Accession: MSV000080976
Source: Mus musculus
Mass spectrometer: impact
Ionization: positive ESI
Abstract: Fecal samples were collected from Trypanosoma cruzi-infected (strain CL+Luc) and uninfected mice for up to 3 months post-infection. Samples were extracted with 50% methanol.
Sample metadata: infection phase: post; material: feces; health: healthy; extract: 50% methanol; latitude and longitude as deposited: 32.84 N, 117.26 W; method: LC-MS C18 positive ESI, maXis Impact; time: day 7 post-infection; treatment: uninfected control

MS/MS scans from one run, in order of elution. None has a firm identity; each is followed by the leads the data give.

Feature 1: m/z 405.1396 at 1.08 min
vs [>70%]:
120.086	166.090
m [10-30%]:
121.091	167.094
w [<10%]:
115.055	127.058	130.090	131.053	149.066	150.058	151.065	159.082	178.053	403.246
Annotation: Ranked ion formulas (unconfirmed): C22H21N4O2S+ (89% of fragment height).

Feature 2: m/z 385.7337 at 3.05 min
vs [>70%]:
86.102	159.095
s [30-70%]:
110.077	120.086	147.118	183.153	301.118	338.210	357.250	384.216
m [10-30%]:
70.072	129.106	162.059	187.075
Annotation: Small ions: 147.118 C11H15+.

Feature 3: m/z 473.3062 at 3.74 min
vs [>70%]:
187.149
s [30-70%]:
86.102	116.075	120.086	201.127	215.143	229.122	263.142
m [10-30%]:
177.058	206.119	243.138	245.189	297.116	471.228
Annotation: Ranked ion formulas (unconfirmed): C24H45N2O5S+ (79% of fragment height).

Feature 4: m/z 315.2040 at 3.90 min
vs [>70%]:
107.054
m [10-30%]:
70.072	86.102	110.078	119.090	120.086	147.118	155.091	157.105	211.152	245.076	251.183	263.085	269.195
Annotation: Small ions: 147.118 C11H15+.

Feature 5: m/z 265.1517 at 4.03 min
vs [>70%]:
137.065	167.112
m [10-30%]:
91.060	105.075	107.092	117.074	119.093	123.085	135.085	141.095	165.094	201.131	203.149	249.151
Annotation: Mass differences fit C6H10O4 to 119.093.

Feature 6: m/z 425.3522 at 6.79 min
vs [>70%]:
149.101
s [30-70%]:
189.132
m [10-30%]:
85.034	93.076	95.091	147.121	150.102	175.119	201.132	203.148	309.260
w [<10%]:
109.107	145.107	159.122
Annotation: No confident match or formula.

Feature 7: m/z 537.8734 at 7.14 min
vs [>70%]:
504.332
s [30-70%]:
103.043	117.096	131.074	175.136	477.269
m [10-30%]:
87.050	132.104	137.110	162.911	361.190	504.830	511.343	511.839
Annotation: Small ions: 132.104 C6H14NO2+.

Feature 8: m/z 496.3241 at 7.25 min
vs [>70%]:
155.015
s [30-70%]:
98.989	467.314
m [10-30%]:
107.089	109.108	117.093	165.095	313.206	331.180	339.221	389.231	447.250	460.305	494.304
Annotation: Mass differences fit 2 H2O to 460.305. Small ions: 117.093 C6H13O2+.
